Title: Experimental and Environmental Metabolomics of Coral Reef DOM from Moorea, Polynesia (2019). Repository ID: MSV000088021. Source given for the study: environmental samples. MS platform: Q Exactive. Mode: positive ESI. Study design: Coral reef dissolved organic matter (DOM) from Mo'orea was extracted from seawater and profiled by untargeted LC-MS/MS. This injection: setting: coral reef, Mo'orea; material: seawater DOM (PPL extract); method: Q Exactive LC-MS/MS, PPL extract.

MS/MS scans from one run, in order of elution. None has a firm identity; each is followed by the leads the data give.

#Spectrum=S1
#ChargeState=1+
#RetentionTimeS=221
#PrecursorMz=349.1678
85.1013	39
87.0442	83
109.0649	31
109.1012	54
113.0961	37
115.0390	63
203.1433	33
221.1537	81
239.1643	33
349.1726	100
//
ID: Candidate ion formulas, none certain: C16H29O6S+ (96% of fragment height); C18H26N2O3P+ (96% of fragment height). If right, neutral C16H28O6S, [M+H]+. Under C16H29O6S+: main product ions: 239.1643 C14H23O3+, 221.1537 C14H21O2+, 203.1433 C14H19O+, 115.0390 C5H7O3+, 113.0961 C7H13O+, 109.1012 C8H13+, 109.0649 C7H9O+, 87.0442 C4H7O2+, 85.1013 C6H13+.

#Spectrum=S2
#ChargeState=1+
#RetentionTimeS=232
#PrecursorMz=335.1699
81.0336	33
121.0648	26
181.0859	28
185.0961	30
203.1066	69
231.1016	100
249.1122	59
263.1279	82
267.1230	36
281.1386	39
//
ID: Best ion formula, uncertain: C15H27O8+. (p = 0.54).
Fragment ions: 81.0336 C5H5O+ | 121.0648 C8H9O+ | 181.0859 C10H13O3+ | 185.0961 C13H13O+ | 203.1066 C13H15O2+ | 231.1016 C14H15O3+ | 249.1122 C14H17O4+ (loss of CH10O4) | 263.1279 C15H19O4+ (loss of H8O4) | 267.1230 C14H19O5+ (loss of CH8O3) | 281.1386 C15H21O5+ (loss of 3 H2O)

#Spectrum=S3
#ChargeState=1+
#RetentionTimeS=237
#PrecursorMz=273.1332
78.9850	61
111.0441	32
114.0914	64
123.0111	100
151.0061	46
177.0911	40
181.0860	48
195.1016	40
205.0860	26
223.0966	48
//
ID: Best ion formula, uncertain: C13H21O6+. (p = 0.52).
Fragment ions: 111.0441 C6H7O2+ | 177.0911 C11H13O2+ (loss of C2H8O4) | 181.0860 C10H13O3+ (loss of C3H8O3) | 195.1016 C11H15O3+ (loss of C2H6O3) | 205.0860 C12H13O3+ (loss of CH8O3) | 223.0966 C12H15O4+ (loss of CH6O2)

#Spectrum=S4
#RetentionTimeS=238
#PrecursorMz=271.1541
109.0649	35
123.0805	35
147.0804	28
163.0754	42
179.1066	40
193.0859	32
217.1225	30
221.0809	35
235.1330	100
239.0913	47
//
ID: Best ion formula, uncertain: C14H23O5+. (p = 0.57).
Fragment ions: 109.0649 C7H9O+ | 123.0805 C8H11O+ | 147.0804 C10H11O+ | 179.1066 C11H15O2+ (loss of C3H8O3) | 193.0859 C11H13O3+ (loss of C3H10O2) | 217.1225 C14H17O2+ (loss of 3 H2O) | 235.1330 C14H19O3+ (loss of 2 H2O)

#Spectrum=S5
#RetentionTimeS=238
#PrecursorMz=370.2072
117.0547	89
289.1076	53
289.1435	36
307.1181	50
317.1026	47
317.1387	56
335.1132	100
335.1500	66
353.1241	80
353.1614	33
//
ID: Low-mass fragments fit 117.0547 C5H9O3+.

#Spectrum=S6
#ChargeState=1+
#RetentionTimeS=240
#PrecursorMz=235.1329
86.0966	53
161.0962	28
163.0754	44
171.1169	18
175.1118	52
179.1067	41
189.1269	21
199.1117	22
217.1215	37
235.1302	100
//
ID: Losses from the precursor: H2O to 217.1215, 2 H2O to 199.1117, CH2O2 to 189.1269, C2H4O2 to 175.1118. Low-mass fragments fit 171.1169 C13H15+, 86.0966 C5H12N+. Often a marker: 86.0966 (leucine or isoleucine immonium); isomers are possible.

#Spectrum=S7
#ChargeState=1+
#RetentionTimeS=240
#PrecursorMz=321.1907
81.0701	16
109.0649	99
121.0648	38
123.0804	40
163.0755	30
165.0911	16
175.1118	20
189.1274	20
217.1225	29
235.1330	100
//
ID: Likely formula C15H28O7 ([M+H]+, ion C15H29O7+). (p = 0.84).
Fragment ions: 81.0701 C6H9+ | 109.0649 C7H9O+ | 121.0648 C8H9O+ | 123.0804 C8H11O+ | 163.0755 C10H11O2+ | 165.0911 C10H13O2+ | 175.1118 C12H15O+ | 189.1274 C13H17O+ | 217.1225 C14H17O2+ | 235.1330 C14H19O3+ (loss of CH10O4)

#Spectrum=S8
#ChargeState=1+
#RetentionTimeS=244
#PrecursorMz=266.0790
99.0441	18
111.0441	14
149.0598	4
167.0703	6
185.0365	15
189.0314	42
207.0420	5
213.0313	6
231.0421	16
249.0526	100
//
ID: Losses from the precursor: NH3 to 249.0526, H2O + NH3 to 231.0421. Low-mass fragments fit 167.0703 C9H11O3+, 111.0441 C6H7O2+, 99.0441 C5H7O2+. Candidate ion formulas, none certain: C14H13NNaO3+ (95% of fragment height); C11H17KNO4+ (95% of fragment height).

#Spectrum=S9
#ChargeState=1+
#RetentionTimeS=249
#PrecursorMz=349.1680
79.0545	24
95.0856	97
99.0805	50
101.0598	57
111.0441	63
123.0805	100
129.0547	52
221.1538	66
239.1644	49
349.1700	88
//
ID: Candidate ion formulas, none certain: C16H29O6S+ (100% of fragment height); C18H26N2O3P+ (96% of fragment height). If right, neutral C16H28O6S, [M+H]+. Under C16H29O6S+: fragment formulas: 239.1644 C14H23O3+, 221.1538 C14H21O2+, 129.0547 C6H9O3+, 123.0805 C8H11O+, 111.0441 C6H7O2+, 101.0598 C5H9O2+, 99.0805 C6H11O+, 95.0856 C7H11+, 79.0545 C6H7+.

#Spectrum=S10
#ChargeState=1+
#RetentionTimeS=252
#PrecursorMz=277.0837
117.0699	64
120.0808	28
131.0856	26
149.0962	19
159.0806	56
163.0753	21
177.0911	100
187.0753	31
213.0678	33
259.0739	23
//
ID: Losses from the precursor: H2O to 259.0739, CH2O2 + H2O to 213.0678. Candidate ion formulas, none certain: C11H18O6P+ (70% of fragment height); C12H18ClO5+ (91% of fragment height); C16H14NaO3+ (87% of fragment height). If right, neutral C11H17O6P, [M+H]+. Under C11H18O6P+: assigned ions: 259.0739 C11H16O5P+, 213.0678 C10H14O3P+, 177.0911 C11H13O2+, 163.0753 C10H11O2+, 149.0962 C10H13O+, 131.0856 C10H11+, 117.0699 C9H9+.

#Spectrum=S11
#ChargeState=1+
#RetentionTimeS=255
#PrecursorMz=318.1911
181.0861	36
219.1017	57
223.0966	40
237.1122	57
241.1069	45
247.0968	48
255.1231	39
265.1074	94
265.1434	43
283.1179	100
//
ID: Reads as calcium adduct ion (CaC10H31N4O3Na+). (p = 0.60)

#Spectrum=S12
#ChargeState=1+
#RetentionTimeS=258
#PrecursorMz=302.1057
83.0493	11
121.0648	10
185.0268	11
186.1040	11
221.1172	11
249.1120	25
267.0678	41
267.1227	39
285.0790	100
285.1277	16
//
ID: Losses from the precursor: NH3 to 285.0790, H2O + NH3 to 267.0678. Low-mass fragments fit 121.0648 C8H9O+, 83.0493 C5H7O+.

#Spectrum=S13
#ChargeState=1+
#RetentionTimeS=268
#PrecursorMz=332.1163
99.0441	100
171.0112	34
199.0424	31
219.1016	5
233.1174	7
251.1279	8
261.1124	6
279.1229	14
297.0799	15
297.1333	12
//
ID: Best ion formula, uncertain: C14H22NO6S+. (p = 0.78).
Fragment ions: 99.0441 C5H7O2+ | 171.0112 C7H7O3S+ | 199.0424 C9H11O3S+ | 219.1016 C13H15O3+ | 233.1174 C14H17O3+ (loss of H5NO3S) | 251.1279 C14H19O4+ (loss of H3NO2S) | 297.0799 C14H17O5S+ (loss of H2O + NH3)

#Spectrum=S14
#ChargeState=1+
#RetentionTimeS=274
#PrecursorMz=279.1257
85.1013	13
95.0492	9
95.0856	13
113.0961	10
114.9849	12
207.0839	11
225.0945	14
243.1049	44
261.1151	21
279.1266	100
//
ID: Best ion formula, uncertain: C12H23O5S+. (p = 0.72).
Fragment ions: 85.1013 C6H13+ | 95.0492 C6H7O+ | 95.0856 C7H11+ | 113.0961 C7H13O+ | 114.9849 C4H3O2S+ | 207.0839 C12H15OS+ (loss of H8O4) | 225.0945 C12H17O2S+ (loss of 3 H2O) | 243.1049 C12H19O3S+ (loss of 2 H2O) | 261.1151 C12H21O4S+ (loss of H2O) | 279.1266 precursor

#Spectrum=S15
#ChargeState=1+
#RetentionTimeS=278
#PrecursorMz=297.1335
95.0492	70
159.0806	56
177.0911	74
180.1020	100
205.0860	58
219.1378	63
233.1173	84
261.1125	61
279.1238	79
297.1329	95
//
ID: Likely formula C15H20O6 ([M+H]+, ion C15H21O6+). (p = 0.88).
Fragment ions: 95.0492 C6H7O+ | 159.0806 C11H11O+ | 177.0911 C11H13O2+ | 205.0860 C12H13O3+ (loss of C3H8O3) | 219.1378 C14H19O2+ (loss of CH2O4) | 233.1173 C14H17O3+ (loss of CH2O2 + H2O) | 261.1125 C15H17O4+ (loss of 2 H2O) | 279.1238 C15H19O5+ (loss of H2O) | 297.1329 precursor

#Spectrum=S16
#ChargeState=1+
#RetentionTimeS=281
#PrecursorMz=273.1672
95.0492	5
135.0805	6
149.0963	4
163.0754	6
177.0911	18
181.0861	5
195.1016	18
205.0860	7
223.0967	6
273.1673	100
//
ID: Ion formula C12H26NaO5+; adduct and structure open. This ion alone may not settle the call.

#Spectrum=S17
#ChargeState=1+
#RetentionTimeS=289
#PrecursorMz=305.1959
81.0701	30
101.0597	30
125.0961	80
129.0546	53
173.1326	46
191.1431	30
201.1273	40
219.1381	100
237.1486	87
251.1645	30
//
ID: Likely formula C15H28O6 ([M+H]+, ion C15H29O6+). (p = 0.84).
Fragment ions: 81.0701 C6H9+ | 101.0597 C5H9O2+ | 125.0961 C8H13O+ | 129.0546 C6H9O3+ | 173.1326 C13H17+ | 191.1431 C13H19O+ | 201.1273 C14H17O+ | 219.1381 C14H19O2+ (loss of CH10O4) | 237.1486 C14H21O3+ (loss of CH8O3) | 251.1645 C15H23O3+ (loss of 3 H2O)

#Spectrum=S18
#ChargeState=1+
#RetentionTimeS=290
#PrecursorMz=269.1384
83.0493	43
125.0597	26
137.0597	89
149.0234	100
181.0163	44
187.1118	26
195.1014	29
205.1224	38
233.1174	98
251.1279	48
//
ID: Losses from the precursor: H2O to 251.1279, 2 H2O to 233.1174, CH2O2 + H2O to 205.1224. Candidate ion formulas, none certain: C14H21O5+ (86% of fragment height). Under C14H21O5+: assigned ions: 251.1279 C14H19O4+, 233.1174 C14H17O3+, 205.1224 C13H17O2+, 195.1014 C11H15O3+, 187.1118 C13H15O+, 137.0597 C8H9O2+, 125.0597 C7H9O2+, 83.0493 C5H7O+. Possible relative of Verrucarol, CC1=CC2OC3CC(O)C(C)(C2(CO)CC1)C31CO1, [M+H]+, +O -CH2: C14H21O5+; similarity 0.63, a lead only.

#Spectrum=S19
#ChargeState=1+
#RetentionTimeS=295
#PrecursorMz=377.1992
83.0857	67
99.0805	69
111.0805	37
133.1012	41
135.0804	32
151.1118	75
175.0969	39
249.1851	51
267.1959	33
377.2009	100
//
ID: Low-mass fragments fit 151.1118 C10H15O+, 135.0804 C9H11O+, 133.1012 C10H13+, 111.0805 C7H11O+, 99.0805 C6H11O+, 83.0857 C6H11+. Candidate ion formulas, none certain: C18H33O6S+ (96% of fragment height); C20H30N2O3P+ (91% of fragment height).

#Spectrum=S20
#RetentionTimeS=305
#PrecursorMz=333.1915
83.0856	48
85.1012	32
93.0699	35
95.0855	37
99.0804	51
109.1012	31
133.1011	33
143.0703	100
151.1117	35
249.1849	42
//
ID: Best ion formula, uncertain: C16H29O7+. This ion alone may not settle the call. (p = 0.54).
Fragment ions: 83.0856 C6H11+ | 85.1012 C6H13+ | 93.0699 C7H9+ | 95.0855 C7H11+ | 99.0804 C6H11O+ | 109.1012 C8H13+ | 133.1011 C10H13+ | 143.0703 C7H11O3+ | 151.1117 C10H15O+

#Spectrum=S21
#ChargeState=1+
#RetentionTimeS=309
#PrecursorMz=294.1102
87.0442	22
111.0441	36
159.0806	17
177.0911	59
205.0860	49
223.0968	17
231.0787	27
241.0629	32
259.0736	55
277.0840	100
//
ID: Losses from the precursor: NH3 to 277.0840, H2O + NH3 to 259.0736. Candidate ion formulas, none certain: C11H21NO6P+ (100% of fragment height); C16H17NNaO3+ (100% of fragment height). If right, neutral C11H20NO6P, [M+H]+. Under C11H21NO6P+: peaks explained: 277.0840 C11H18O6P+, 259.0736 C11H16O5P+, 241.0629 C11H14O4P+, 231.0787 C10H16O4P+, 159.0806 C11H11O+, 111.0441 C6H7O2+, 87.0442 C4H7O2+.

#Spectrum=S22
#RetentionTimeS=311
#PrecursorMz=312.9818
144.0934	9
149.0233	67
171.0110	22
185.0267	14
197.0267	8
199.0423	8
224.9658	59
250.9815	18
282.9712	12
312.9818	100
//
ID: Losses from the precursor: CH2O to 282.9712.

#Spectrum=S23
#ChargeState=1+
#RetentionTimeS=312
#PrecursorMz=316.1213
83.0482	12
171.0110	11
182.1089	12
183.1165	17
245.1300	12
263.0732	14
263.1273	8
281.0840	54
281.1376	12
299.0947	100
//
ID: Likely formula C14H18O5S ([M+NH4]+, ion C14H22NO5S+). (p = 0.72).
Fragment ions: 83.0482 C5H7O+ | 171.0110 C7H7O3S+ | 263.0732 C14H15O3S+ (loss of 2 H2O + NH3) | 281.0840 C14H17O4S+ (loss of H2O + NH3) | 299.0947 C14H19O5S+ (loss of NH3)

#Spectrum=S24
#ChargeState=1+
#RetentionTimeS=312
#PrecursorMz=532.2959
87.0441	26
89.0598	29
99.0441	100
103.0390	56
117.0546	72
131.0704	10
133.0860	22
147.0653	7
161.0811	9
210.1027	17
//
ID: Likely formula C22H42O13 ([M+NH4]+, ion C22H46NO13+). Likely class: Carboxylic acids and derivatives. This scan alone may not settle the call. (p = 0.90).
Fragment ions: 87.0441 C4H7O2+ | 89.0598 C4H9O2+ | 99.0441 C5H7O2+ | 103.0390 C4H7O3+ | 117.0546 C5H9O3+ | 131.0704 C6H11O3+ | 133.0860 C6H13O3+ | 147.0653 C6H11O4+ | 161.0811 C7H13O4+

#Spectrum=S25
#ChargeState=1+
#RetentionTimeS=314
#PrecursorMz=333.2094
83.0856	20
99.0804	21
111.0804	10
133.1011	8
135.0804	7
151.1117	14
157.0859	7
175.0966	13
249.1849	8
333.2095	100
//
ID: Candidate ion formulas, none certain: C17H33O4S+ (97% of fragment height). If right, neutral C17H32O4S, [M+H]+. Under C17H33O4S+: peaks explained: 249.1849 C16H25O2+, 175.0966 C8H15O4+, 157.0859 C8H13O3+, 151.1117 C10H15O+, 135.0804 C9H11O+, 133.1011 C10H13+, 111.0804 C7H11O+, 99.0804 C6H11O+, 83.0856 C6H11+.

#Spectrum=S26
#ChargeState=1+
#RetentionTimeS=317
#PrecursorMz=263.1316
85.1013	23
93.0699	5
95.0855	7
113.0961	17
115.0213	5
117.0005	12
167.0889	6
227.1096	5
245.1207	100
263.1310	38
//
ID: Losses from the precursor: H2O to 245.1207. Candidate ion formulas, none certain: C12H23O4S+ (100% of fragment height). If right, neutral C12H22O4S, [M+H]+. Under C12H23O4S+: fragments: 245.1207 C12H21O3S+, 227.1096 C12H19O2S+, 167.0889 C10H15S+, 117.0005 C4H5O2S+, 115.0213 C5H7OS+, 113.0961 C7H13O+, 95.0855 C7H11+, 93.0699 C7H9+, 85.1013 C6H13+.

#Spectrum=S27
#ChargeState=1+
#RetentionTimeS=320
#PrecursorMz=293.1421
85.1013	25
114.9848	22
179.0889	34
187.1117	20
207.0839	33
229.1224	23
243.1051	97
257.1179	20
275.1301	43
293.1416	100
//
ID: Low-mass fragments fit 85.1013 C6H13+.

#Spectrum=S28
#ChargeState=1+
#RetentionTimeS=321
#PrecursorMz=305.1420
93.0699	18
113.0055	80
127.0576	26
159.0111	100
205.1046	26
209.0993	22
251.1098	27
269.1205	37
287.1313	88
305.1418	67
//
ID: Best ion formula, uncertain: C14H25O5S+. (p = 0.57).
Fragment ions: 93.0699 C7H9+ | 113.0055 C5H5OS+ | 127.0576 C7H11S+ | 159.0111 C6H7O3S+ | 205.1046 C13H17S+ | 209.0993 C12H17OS+ (loss of C2H8O4) | 251.1098 C14H19O2S+ (loss of 3 H2O) | 269.1205 C14H21O3S+ (loss of 2 H2O) | 287.1313 C14H23O4S+ (loss of H2O) | 305.1418 precursor

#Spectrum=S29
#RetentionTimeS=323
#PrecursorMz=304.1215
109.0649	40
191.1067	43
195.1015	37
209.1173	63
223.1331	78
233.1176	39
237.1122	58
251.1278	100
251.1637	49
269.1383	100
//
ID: Low-mass fragments fit 109.0649 C7H9O+.

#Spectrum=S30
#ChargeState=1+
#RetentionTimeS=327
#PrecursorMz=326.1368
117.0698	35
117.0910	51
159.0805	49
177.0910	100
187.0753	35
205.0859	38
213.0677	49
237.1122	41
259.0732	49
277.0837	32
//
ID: Low-mass fragments fit 117.0910 C6H13O2+, 117.0698 C9H9+. Candidate ion formulas, none certain: C12H25NO7P+ (96% of fragment height).
